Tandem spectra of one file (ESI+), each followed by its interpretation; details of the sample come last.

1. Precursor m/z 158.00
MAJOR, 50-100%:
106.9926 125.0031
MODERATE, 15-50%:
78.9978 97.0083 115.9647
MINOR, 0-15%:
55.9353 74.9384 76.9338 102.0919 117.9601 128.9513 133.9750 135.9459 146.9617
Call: Reads as inorganic or metal-containing ion. This scan alone may not settle the call. RT 288 s.

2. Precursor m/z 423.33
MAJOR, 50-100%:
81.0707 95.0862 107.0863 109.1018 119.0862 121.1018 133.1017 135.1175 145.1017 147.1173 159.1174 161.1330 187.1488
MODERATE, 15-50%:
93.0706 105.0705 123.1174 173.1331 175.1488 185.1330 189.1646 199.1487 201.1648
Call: Fragments with one fitting formula: 119.0862 C9H11+, 109.1018 C8H13+, 107.0863 C8H11+, 105.0705 C8H9+, 95.0862 C7H11+, 93.0706 C7H9+, 81.0707 C6H9+. RT 288 s.

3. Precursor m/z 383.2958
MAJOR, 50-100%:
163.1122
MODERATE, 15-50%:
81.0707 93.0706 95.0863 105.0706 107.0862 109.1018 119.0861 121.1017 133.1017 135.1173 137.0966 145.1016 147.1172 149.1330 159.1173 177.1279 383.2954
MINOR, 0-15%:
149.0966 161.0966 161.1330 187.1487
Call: Fragments with one fitting formula: 163.1122 C11H15O+, 149.0966 C10H13O+, 137.0966 C9H13O+, 119.0861 C9H11+, 109.1018 C8H13+, 107.0862 C8H11+, 105.0706 C8H9+, 95.0863 C7H11+, 93.0706 C7H9+, 81.0707 C6H9+. RT 288 s.

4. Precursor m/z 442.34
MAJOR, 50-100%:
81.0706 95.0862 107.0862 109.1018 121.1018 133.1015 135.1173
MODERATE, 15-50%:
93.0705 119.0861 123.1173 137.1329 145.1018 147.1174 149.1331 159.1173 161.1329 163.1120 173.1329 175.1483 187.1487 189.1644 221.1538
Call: Ion formula C29H45O3+; adduct and structure open. What was isolated is the M+1 isotope of that ion. RT 288 s.

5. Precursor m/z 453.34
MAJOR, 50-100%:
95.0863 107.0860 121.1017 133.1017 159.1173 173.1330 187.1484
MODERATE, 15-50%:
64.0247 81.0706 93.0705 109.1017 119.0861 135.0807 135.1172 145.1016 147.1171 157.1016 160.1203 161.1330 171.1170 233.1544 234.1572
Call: Fragments with one fitting formula: 171.1170 C13H15+, 157.1016 C12H13+, 135.0807 C9H11O+, 119.0861 C9H11+, 109.1017 C8H13+, 107.0860 C8H11+, 95.0863 C7H11+, 93.0705 C7H9+, 81.0706 C6H9+. RT 288 s.

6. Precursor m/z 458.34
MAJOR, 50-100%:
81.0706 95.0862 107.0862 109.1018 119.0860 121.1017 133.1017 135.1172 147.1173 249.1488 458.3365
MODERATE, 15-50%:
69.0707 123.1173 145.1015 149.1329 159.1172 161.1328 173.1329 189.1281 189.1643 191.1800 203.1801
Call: Fragments with one fitting formula: 119.0860 C9H11+, 109.1018 C8H13+, 107.0862 C8H11+, 95.0862 C7H11+, 81.0706 C6H9+, 69.0707 C5H9+. RT 288 s.

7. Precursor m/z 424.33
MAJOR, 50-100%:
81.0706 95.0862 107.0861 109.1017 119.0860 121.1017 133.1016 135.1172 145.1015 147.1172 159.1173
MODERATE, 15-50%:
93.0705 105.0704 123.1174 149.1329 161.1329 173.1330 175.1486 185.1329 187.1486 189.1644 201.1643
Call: Fragments with one fitting formula: 119.0860 C9H11+, 109.1017 C8H13+, 107.0861 C8H11+, 105.0704 C8H9+, 95.0862 C7H11+, 93.0705 C7H9+, 81.0706 C6H9+. RT 289 s.

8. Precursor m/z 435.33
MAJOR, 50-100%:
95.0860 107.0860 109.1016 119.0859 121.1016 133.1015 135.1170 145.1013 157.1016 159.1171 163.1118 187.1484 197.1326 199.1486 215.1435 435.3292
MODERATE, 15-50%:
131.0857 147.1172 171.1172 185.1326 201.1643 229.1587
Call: Fragments with one fitting formula: 171.1172 C13H15+, 163.1118 C11H15O+, 157.1016 C12H13+, 131.0857 C10H11+, 119.0859 C9H11+, 109.1016 C8H13+, 107.0860 C8H11+, 95.0860 C7H11+. RT 289 s.

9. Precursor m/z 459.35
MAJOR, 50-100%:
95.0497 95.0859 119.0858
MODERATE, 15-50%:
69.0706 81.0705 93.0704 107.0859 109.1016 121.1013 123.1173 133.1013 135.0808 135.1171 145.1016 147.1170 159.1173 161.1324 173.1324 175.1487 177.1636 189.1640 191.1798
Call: Fragments with one fitting formula: 135.0808 C9H11O+, 119.0858 C9H11+, 109.1016 C8H13+, 107.0859 C8H11+, 95.0859 C7H11+, 95.0497 C6H7O+, 93.0704 C7H9+, 81.0705 C6H9+, 69.0706 C5H9+. RT 289 s.

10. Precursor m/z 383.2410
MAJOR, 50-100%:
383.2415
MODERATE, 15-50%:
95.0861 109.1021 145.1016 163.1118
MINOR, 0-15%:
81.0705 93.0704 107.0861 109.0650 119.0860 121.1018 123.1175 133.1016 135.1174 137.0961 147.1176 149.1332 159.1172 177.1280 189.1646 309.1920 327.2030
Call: Fragments with one fitting formula: 137.0961 C9H13O+, 119.0860 C9H11+, 109.0650 C7H9O+, 107.0861 C8H11+, 95.0861 C7H11+, 93.0704 C7H9+, 81.0705 C6H9+. RT 290 s.

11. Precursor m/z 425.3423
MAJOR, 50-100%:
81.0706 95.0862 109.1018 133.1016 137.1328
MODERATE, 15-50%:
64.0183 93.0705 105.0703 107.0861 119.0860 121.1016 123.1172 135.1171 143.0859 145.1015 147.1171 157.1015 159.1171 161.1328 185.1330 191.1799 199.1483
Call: Fragments with one fitting formula: 157.1015 C12H13+, 143.0859 C11H11+, 137.1328 C10H17+, 119.0860 C9H11+, 109.1018 C8H13+, 107.0861 C8H11+, 105.0703 C8H9+, 95.0862 C7H11+, 93.0705 C7H9+, 81.0706 C6H9+, 64.0183 C4H2N+. RT 291 s.

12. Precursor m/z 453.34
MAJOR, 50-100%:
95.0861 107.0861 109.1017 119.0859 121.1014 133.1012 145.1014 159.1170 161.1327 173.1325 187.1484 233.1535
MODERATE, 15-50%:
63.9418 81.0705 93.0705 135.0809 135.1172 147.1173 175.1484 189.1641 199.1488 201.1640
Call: Fragments with one fitting formula: 135.0809 C9H11O+, 119.0859 C9H11+, 109.1017 C8H13+, 107.0861 C8H11+, 95.0861 C7H11+, 93.0705 C7H9+, 81.0705 C6H9+. RT 292 s.

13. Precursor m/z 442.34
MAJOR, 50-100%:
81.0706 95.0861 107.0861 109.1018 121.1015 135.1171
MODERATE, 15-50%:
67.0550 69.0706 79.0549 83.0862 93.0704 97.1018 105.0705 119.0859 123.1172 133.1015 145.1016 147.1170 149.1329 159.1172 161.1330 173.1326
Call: Ion formula C29H45O3+; adduct and structure open. What was isolated is the M+1 isotope of that ion. RT 292 s.

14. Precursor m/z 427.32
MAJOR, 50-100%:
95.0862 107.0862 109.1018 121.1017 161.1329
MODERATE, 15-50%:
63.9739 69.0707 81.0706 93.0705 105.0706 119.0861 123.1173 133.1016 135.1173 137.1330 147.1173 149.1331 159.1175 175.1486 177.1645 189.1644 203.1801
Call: Fragments with one fitting formula: 137.1330 C10H17+, 119.0861 C9H11+, 109.1018 C8H13+, 107.0862 C8H11+, 105.0706 C8H9+, 95.0862 C7H11+, 93.0705 C7H9+, 81.0706 C6H9+, 69.0707 C5H9+. RT 293 s.

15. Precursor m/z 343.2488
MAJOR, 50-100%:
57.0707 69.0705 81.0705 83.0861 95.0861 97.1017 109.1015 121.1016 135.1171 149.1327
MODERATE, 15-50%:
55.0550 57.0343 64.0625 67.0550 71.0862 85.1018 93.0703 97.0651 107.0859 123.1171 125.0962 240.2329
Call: Fragments with one fitting formula: 125.0962 C8H13O+, 109.1015 C8H13+, 107.0859 C8H11+, 97.1017 C7H13+, 97.0651 C6H9O+, 95.0861 C7H11+, 93.0703 C7H9+, 85.1018 C6H13+, 83.0861 C6H11+, 81.0705 C6H9+, 71.0862 C5H11+, 69.0705 C5H9+, 67.0550 C5H7+, 57.0707 C4H9+. RT 293 s.

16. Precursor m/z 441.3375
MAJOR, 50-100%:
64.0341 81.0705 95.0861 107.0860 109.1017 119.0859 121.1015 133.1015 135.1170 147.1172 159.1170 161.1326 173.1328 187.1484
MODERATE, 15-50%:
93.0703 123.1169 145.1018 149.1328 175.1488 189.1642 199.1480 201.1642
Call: Fragments with one fitting formula: 119.0859 C9H11+, 109.1017 C8H13+, 107.0860 C8H11+, 95.0861 C7H11+, 93.0703 C7H9+, 81.0705 C6H9+. RT 293 s.

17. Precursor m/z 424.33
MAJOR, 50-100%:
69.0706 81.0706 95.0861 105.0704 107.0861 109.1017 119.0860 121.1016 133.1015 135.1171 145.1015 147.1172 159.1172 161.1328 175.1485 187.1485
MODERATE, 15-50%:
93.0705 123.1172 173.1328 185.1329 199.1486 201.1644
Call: Fragments with one fitting formula: 119.0860 C9H11+, 109.1017 C8H13+, 107.0861 C8H11+, 105.0704 C8H9+, 95.0861 C7H11+, 93.0705 C7H9+, 81.0706 C6H9+, 69.0706 C5H9+. RT 294 s.

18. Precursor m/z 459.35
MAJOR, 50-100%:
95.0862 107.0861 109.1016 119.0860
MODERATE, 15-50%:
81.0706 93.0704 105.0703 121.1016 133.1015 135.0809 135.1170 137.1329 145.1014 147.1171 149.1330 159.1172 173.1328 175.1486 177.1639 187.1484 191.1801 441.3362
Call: Fragments with one fitting formula: 137.1329 C10H17+, 135.0809 C9H11O+, 119.0860 C9H11+, 109.1016 C8H13+, 107.0861 C8H11+, 105.0703 C8H9+, 95.0862 C7H11+, 93.0704 C7H9+, 81.0706 C6H9+. RT 294 s.

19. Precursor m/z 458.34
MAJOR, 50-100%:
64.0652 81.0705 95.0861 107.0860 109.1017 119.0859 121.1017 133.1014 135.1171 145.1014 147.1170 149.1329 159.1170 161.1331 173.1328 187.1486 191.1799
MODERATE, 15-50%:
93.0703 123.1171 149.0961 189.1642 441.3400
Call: Fragments with one fitting formula: 119.0859 C9H11+, 109.1017 C8H13+, 107.0860 C8H11+, 95.0861 C7H11+, 93.0703 C7H9+, 81.0705 C6H9+. RT 295 s.

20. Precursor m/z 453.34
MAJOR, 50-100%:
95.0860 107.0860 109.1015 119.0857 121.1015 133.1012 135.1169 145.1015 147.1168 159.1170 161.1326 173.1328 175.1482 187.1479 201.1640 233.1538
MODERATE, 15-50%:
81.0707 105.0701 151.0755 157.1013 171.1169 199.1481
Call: Fragments with one fitting formula: 171.1169 C13H15+, 157.1013 C12H13+, 119.0857 C9H11+, 109.1015 C8H13+, 107.0860 C8H11+, 105.0701 C8H9+, 95.0860 C7H11+, 81.0707 C6H9+. RT 295 s.

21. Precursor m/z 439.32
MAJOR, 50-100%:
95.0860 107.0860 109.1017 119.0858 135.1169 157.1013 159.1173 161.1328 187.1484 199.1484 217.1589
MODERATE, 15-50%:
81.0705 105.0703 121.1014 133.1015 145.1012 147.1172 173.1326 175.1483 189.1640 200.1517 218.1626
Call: Fragments with one fitting formula: 157.1013 C12H13+, 119.0858 C9H11+, 109.1017 C8H13+, 107.0860 C8H11+, 105.0703 C8H9+, 95.0860 C7H11+, 81.0705 C6H9+. RT 296 s.

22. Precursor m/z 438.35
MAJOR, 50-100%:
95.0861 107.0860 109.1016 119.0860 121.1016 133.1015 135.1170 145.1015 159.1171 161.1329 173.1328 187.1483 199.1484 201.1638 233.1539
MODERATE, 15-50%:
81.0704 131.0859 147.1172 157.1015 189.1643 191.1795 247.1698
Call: Fragments with one fitting formula: 157.1015 C12H13+, 131.0859 C10H11+, 119.0860 C9H11+, 109.1016 C8H13+, 107.0860 C8H11+, 95.0861 C7H11+, 81.0704 C6H9+. RT 298 s.

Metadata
Organism: Euphorbiaceae
MS platform: Q-Exactive Plus
Preparation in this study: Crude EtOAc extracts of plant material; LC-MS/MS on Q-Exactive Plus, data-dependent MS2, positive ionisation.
Material: plant crude extract
Method: Q-Exactive Plus, ddMS2, positive mode
Setting: New Caledonia
Extract: ethyl acetate
Data set: New Caledonian Euphorbiaceae part2
